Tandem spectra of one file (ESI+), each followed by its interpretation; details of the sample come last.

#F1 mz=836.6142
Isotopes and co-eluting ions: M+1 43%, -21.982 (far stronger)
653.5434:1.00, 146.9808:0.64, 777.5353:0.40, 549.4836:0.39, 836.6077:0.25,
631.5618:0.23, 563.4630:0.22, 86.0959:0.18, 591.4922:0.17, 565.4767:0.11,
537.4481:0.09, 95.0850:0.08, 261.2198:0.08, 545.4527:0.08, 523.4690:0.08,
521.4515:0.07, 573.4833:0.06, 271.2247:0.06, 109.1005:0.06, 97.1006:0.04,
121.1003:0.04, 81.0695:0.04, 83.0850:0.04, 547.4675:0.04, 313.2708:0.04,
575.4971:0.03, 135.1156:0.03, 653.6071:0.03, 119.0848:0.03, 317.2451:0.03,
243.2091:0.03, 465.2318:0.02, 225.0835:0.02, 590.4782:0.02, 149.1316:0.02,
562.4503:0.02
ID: Probably PC 38:2, C46H88NO8P, as [M+Na]+. (p = 0.76). RT = 796 s Collision energy 27.
Assigned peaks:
  86.0959: C5H12N+
  95.0850: C7H11+
  97.1006: C7H13+
  109.1005: C8H13+
  121.1003: C9H13+
  146.9808: C2H5NaO4P+
  261.2198: C18H29O+
  271.2247: C16H31O3+
  565.4767: C33H66NaO5+
  777.5353: C43H79NaO8P+
  836.6077: precursor

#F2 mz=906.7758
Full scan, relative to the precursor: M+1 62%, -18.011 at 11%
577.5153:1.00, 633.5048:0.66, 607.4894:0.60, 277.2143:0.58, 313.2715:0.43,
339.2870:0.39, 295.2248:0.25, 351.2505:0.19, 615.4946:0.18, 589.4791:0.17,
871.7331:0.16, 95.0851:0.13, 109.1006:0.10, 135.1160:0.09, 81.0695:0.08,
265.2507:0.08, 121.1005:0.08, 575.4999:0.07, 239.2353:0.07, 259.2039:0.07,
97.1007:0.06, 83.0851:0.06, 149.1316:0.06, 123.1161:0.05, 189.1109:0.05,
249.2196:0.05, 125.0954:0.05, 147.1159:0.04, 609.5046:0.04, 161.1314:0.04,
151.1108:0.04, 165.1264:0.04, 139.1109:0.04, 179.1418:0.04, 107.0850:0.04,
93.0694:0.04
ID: Best ion formula, uncertain: C55H104NO8+. RT = 797 s Collision energy 27.
Assigned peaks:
  81.0695: C6H9+
  83.0851: C6H11+
  95.0851: C7H11+
  97.1007: C7H13+
  109.1006: C8H13+
  121.1005: C9H13+
  123.1161: C9H15+
  125.0954: C8H13O+
  135.1160: C10H15+
  147.1159: C11H15+
  149.1316: C11H17+
  161.1314: C12H17+
  189.1109: C9H17O4+
  239.2353: C16H31O+
  249.2196: C17H29O+
  259.2039: C18H27O+
  265.2507: C18H33O+
  277.2143: C18H29O2+
  295.2248: C18H31O3+
  313.2715: C19H37O3+
  339.2870: C21H39O3+
  351.2505: C21H35O4+
  575.4999: C37H67O4+
  577.5153: C37H69O4+
  589.4791: C37H65O5+
  607.4894: C37H67O6+
  609.5046: C37H69O6+
  633.5048: C39H69O6+
  871.7331: C55H99O7+

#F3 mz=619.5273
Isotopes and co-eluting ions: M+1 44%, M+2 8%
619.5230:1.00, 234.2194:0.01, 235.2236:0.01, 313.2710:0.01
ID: Composition C37H72NaO5+; not identified further. Another ion of the same compound would help confirm this. RT = 797 s Collision energy 27.

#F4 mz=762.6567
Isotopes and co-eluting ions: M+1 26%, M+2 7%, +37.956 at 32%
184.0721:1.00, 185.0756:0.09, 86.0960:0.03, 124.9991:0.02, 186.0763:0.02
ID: Probably SM 38:0;O2, C43H89N2O6P, as [M+H]+. The selected precursor is its M+1 isotope peak. (p = 0.82). RT = 798 s Collision energy 27.

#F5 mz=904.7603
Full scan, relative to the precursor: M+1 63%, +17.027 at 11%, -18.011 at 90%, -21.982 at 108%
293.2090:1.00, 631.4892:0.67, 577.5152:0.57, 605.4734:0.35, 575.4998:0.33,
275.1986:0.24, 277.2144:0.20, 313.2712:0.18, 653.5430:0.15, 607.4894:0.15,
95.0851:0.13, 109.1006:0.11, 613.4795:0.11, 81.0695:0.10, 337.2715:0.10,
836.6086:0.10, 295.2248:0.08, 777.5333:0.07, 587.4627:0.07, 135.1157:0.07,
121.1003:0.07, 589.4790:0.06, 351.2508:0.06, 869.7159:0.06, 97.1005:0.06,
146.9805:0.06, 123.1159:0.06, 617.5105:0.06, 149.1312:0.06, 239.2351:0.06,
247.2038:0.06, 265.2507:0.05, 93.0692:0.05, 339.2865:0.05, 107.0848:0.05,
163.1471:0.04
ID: Best ion formula, uncertain: C55H102NO8+. RT = 798 s Collision energy 27.
Assigned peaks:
  81.0695: C6H9+
  93.0692: C7H9+
  95.0851: C7H11+
  97.1005: C7H13+
  107.0848: C8H11+
  109.1006: C8H13+
  121.1003: C9H13+
  123.1159: C9H15+
  135.1157: C10H15+
  149.1312: C11H17+
  239.2351: C16H31O+
  247.2038: C17H27O+
  265.2507: C18H33O+
  275.1986: C18H27O2+
  277.2144: C18H29O2+
  293.2090: C18H29O3+
  295.2248: C18H31O3+
  313.2712: C19H37O3+
  337.2715: C21H37O3+
  339.2865: C21H39O3+
  351.2508: C21H35O4+
  575.4998: C37H67O4+
  577.5152: C37H69O4+
  587.4627: C37H63O5+
  589.4790: C37H65O5+
  605.4734: C37H65O6+
  607.4894: C37H67O6+
  617.5105: C39H69O5+
  631.4892: C39H67O6+
  869.7159: C55H97O7+

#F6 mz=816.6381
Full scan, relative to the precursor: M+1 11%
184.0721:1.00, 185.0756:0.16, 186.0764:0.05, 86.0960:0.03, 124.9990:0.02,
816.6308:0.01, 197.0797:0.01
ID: Lipid PC 38:2 (C46H88NO8P, [M+H]+); chains and positions are not fixed. The selected precursor is its M+2 isotope peak. (p = 0.91). RT = 798 s Collision energy 27.

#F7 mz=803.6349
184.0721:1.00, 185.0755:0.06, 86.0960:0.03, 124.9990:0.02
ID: Lipid PC 37:1 (C45H88NO8P, [M+H]+); chains and positions are not fixed. The selected precursor is its M+1 isotope peak. (p = 0.91) The spectrum may be mixed. RT = 799 s Collision energy 27.

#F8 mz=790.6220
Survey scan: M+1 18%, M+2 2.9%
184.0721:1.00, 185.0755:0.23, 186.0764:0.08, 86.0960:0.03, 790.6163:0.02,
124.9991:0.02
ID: Probably PC 36:1, C44H86NO8P, as [M+H]+. The selected precursor is its M+2 isotope peak. (p = 0.86). RT = 799 s Collision energy 27.

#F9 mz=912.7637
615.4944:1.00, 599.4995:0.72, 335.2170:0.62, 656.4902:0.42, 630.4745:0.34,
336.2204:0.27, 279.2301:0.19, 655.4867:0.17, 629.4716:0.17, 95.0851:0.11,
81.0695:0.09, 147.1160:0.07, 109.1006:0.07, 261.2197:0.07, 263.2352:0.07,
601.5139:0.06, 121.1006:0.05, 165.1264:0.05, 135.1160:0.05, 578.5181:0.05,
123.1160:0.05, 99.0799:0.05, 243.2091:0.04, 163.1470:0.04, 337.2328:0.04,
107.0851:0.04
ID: Best ion formula, uncertain: C57H102NO7+. The spectrum may be mixed. RT = 799 s Collision energy 27.
Assigned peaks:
  81.0695: C6H9+
  95.0851: C7H11+
  99.0799: C6H11O+
  109.1006: C8H13+
  121.1006: C9H13+
  123.1160: C9H15+
  135.1160: C10H15+
  147.1160: C11H15+
  163.1470: C12H19+
  165.1264: C11H17O+
  243.2091: C18H27+
  261.2197: C18H29O+
  263.2352: C18H31O+
  279.2301: C18H31O2+
  599.4995: C39H67O4+
  601.5139: C39H69O4+
  615.4944: C39H67O5+
  629.4716: C39H65O6+
  655.4867: C41H67O6+

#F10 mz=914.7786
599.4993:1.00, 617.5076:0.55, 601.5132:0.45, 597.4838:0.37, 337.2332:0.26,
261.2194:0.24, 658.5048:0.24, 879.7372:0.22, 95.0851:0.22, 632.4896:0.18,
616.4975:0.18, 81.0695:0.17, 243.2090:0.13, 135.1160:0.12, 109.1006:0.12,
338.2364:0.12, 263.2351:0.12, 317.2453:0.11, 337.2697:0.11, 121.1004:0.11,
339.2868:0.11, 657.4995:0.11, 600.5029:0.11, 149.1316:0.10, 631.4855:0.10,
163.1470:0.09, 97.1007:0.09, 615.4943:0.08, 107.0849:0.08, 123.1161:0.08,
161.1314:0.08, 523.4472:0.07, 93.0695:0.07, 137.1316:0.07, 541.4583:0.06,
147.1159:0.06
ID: Likely formula C57H100O7 ([M+NH4]+, ion C57H104NO7+). Likely class: Glycerolipids. (p = 0.90) The spectrum may be mixed. RT = 799 s Collision energy 27.
Assigned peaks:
  81.0695: C6H9+
  93.0695: C7H9+
  95.0851: C7H11+
  97.1007: C7H13+
  107.0849: C8H11+
  109.1006: C8H13+
  121.1004: C9H13+
  123.1161: C9H15+
  135.1160: C10H15+
  137.1316: C10H17+
  147.1159: C11H15+
  149.1316: C11H17+
  161.1314: C12H17+
  163.1470: C12H19+
  243.2090: C18H27+
  261.2194: C18H29O+
  263.2351: C18H31O+
  317.2453: C21H33O2+
  339.2868: C21H39O3+
  523.4472: C36H59O2+
  541.4583: C36H61O3+
  597.4838: C39H65O4+
  599.4993: C39H67O4+
  601.5132: C39H69O4+
  615.4943: C39H67O5+
  617.5076: C39H69O5+
  879.7372: C57H99O6+

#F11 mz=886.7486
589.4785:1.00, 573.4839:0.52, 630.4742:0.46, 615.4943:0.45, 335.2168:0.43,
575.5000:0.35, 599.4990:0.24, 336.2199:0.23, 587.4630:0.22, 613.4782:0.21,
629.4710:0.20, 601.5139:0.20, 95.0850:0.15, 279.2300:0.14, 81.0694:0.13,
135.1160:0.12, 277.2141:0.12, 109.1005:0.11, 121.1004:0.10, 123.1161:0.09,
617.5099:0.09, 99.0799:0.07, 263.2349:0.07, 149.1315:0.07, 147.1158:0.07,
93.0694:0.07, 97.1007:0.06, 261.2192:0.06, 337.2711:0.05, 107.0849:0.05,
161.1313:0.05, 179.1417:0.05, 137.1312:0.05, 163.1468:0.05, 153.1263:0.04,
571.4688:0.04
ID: Best ion formula, uncertain: C55H100NO7+. The spectrum may be mixed. RT = 799 s Collision energy 27.
Assigned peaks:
  81.0694: C6H9+
  93.0694: C7H9+
  95.0850: C7H11+
  97.1007: C7H13+
  99.0799: C6H11O+
  107.0849: C8H11+
  109.1005: C8H13+
  121.1004: C9H13+
  123.1161: C9H15+
  135.1160: C10H15+
  137.1312: C10H17+
  147.1158: C11H15+
  149.1315: C11H17+
  153.1263: C10H17O+
  161.1313: C12H17+
  163.1468: C12H19+
  179.1417: C12H19O+
  261.2192: C18H29O+
  263.2349: C18H31O+
  277.2141: C18H29O2+
  279.2300: C18H31O2+
  337.2711: C21H37O3+
  571.4688: C37H63O4+
  573.4839: C37H65O4+
  575.5000: C37H67O4+
  587.4630: C37H63O5+
  589.4785: C37H65O5+
  599.4990: C39H67O4+
  601.5139: C39H69O4+
  613.4782: C39H65O5+
  615.4943: C39H67O5+
  617.5099: C39H69O5+

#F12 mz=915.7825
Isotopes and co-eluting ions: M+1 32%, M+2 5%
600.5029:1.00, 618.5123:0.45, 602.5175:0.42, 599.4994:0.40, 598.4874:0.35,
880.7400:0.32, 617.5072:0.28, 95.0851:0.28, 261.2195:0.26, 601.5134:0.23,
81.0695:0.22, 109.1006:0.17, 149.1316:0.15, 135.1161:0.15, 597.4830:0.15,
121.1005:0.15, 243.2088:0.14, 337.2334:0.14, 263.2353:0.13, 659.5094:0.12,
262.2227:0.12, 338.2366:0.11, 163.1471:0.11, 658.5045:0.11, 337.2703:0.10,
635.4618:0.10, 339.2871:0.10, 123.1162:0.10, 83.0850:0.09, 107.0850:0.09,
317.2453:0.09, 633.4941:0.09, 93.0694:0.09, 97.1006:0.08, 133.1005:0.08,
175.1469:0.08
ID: Composition C57H104NO7+; not identified further. The selected precursor is its M+1 isotope peak. RT = 800 s Collision energy 27.

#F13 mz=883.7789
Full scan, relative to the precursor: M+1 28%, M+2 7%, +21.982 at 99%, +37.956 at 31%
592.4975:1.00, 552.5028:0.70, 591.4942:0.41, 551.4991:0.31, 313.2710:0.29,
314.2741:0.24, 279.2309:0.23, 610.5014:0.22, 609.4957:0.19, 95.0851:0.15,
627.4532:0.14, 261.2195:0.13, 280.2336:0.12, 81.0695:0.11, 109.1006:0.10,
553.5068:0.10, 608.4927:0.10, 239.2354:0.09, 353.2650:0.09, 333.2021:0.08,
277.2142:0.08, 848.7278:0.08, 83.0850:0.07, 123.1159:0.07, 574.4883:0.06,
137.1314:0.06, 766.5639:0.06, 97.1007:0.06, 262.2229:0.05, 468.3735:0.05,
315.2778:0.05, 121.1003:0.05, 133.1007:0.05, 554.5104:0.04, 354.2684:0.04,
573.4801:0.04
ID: Best ion formula, uncertain: C53H104NO8+. The selected precursor is its M+1 isotope peak. RT = 800 s Collision energy 27.

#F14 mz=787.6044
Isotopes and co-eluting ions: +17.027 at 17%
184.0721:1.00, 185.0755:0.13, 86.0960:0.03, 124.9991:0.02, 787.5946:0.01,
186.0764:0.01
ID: Composition C44H85NO8P+; not identified further. Likely class: Glycerophospholipids. The selected precursor is its M+1 isotope peak. (p = 0.98). RT = 801 s Collision energy 27.

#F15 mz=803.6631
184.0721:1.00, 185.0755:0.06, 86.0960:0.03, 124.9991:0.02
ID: Best ion formula, uncertain: C45H92N2O7P+. (p = 0.72) The spectrum may be mixed. RT = 801 s Collision energy 27.
Assigned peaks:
  184.0721: C5H15NO4P+

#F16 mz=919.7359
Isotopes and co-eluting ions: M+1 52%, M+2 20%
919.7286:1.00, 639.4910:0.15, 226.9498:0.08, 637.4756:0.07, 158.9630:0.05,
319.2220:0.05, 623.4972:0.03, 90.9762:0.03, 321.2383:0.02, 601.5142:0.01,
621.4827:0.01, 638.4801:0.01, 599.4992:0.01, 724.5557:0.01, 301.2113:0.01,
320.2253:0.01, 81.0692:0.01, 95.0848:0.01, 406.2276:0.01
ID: Best ion formula, uncertain: C57H100NaO7+. RT = 801 s Collision energy 27.
Assigned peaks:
  81.0692: C6H9+
  301.2113: C18H30NaO2+
  319.2220: C18H32NaO3+
  321.2383: C18H34NaO3+
  637.4756: C39H66NaO5+
  639.4910: C39H68NaO5+
  919.7286: precursor

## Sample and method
Sample origin: Helicoverpa armigera
MS platform: Thermo Fusion Tribrid Orbitrap
Medium: artificial diet
Material: whole larvae
Time: late response (48 h)
Method: positive mode
Treatment: artificial diet (control)
Sample: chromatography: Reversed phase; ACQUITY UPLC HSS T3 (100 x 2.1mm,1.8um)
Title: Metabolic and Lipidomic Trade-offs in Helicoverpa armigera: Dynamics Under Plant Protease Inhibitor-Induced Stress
